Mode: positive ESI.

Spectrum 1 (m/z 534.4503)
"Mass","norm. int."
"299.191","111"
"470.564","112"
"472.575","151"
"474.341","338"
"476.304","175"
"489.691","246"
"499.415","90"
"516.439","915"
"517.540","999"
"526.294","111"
Ion formula probably C33H60NO4+. Some main peaks are unassigned, so the spectrum may be mixed. Elutes at 75.4 min.

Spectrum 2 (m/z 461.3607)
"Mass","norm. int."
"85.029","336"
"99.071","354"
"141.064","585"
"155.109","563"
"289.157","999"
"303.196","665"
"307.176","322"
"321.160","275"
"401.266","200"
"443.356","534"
Ion formula probably C29H49O4+. Some main peaks are unassigned, so the spectrum may be mixed. Elutes at 75.2 min.

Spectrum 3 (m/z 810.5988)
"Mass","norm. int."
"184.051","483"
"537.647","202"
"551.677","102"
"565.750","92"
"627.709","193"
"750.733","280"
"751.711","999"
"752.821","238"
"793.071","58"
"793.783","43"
Ion formula probably C46H85NO8P+. Some main peaks are unassigned, so the spectrum may be mixed. Elutes at 75.3 min.

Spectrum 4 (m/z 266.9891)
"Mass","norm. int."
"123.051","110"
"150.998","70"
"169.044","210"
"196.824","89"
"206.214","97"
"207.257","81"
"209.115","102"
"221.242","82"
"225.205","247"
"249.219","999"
Likely inorganic or metal-containing ion. A better scan would help confirm this. Elutes at 76.3 min.

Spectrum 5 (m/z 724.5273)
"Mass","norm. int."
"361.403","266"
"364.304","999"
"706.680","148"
Ion formula C41H75NO7P+; adduct and structure open. A better scan would help confirm this. Elutes at 75.6 min.

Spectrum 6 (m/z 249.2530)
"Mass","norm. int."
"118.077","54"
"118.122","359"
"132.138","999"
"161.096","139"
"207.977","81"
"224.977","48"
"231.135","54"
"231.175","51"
Low-mass fragments fit 132.138 C7H18NO+, 118.122 C6H16NO+. No formula scored well. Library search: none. Elutes at 76.4 min.

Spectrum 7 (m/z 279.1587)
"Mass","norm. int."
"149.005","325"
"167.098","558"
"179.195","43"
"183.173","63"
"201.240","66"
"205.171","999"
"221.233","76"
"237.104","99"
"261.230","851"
Ion formula C16H23O4+; adduct and structure open. A better scan would help confirm this. Some main peaks are unassigned, so the spectrum may be mixed. Elutes at 75.4 min.

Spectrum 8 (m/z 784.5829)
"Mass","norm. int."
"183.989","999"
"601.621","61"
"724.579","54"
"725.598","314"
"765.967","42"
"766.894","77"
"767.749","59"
Ion formula probably C44H83NO8P+. Elutes at 75.7 min.

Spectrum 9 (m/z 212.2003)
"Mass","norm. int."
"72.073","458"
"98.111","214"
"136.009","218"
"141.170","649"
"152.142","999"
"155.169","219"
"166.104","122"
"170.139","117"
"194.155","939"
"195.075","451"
Likely formula C13H25NO ([M+H]+, ion C13H26NO+). Some main peaks are unassigned, so the spectrum may be mixed. Elutes at 75.1 min.

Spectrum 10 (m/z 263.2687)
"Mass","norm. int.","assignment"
"132.138","999","C7H18NO+"
"220.975","56",""
"222.977","268",""
Ion formula probably C14H35N2O2+. Elutes at 75.8 min.

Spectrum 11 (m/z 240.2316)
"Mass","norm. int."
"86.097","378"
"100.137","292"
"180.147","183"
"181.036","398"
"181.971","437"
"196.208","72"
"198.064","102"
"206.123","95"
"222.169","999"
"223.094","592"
Ion formula probably C15H30NO+. Some main peaks are unassigned, so the spectrum may be mixed. Elutes at 75.7 min.

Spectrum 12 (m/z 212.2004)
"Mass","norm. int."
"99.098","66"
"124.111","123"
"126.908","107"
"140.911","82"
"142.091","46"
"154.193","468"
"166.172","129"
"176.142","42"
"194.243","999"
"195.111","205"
Likely formula C13H25NO ([M+H]+, ion C13H26NO+). Some main peaks are unassigned, so the spectrum may be mixed. Elutes at 76.2 min.

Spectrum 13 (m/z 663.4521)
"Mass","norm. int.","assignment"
"439.203","140","C26H32O4P+"
"495.266","999","C30H40O4P+"
"551.328","692","C34H48O4P+"
"607.391","197","C38H56O4P+ loss of C4H8"
Likely Tris(2,4-di-tert-butylphenyl)phosphate, CC(C)(C)c1ccc(OP(=O)(Oc2ccc(C(C)(C)C)cc2C(C)(C)C)Oc2ccc(C(C)(C)C)cc2C(C)(C)C)c(C(C)(C)C)c1 (C42H63O4P, [M+H]+). Elutes at 76.1 min.
Chance of each structure for C42H63O4P [M+H]+: Tris(2,4-di-tert-butylphenyl)phosphate, CC(C)(C)c1ccc(OP(=O)(Oc2ccc(C(C)(C)C)cc2C(C)(C)C)Oc2ccc(C(C)(C)C)cc2C(C)(C)C)c(C(C)(C)C)c1 (80%); tris(3,5-ditert-butylphenyl) phosphate, CC(C)(C)c1cc(OP(=O)(Oc2cc(C(C)(C)C)cc(C(C)(C)C)c2)Oc2cc(C(C)(C)C)cc(C(C)(C)C)c2)cc(C(C)(C)C)c1 (4%); other (16%)

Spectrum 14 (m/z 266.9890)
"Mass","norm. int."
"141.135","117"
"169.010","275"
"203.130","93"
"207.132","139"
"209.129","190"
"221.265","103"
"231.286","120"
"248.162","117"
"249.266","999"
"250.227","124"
Likely inorganic or metal-containing ion. A better scan would help confirm this. Elutes at 75.2 min.

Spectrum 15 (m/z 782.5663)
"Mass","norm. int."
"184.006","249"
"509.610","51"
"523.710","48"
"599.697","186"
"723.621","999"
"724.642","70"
Ion formula probably C44H81NO8P+. Some main peaks are unassigned, so the spectrum may be mixed. Elutes at 75.8 min.

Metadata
Organism: Papio anubis
Acquired on: LTQ Orbitrap Velos (Thermo Scientific)
Run details: material: fetal cardiac tissue
Study: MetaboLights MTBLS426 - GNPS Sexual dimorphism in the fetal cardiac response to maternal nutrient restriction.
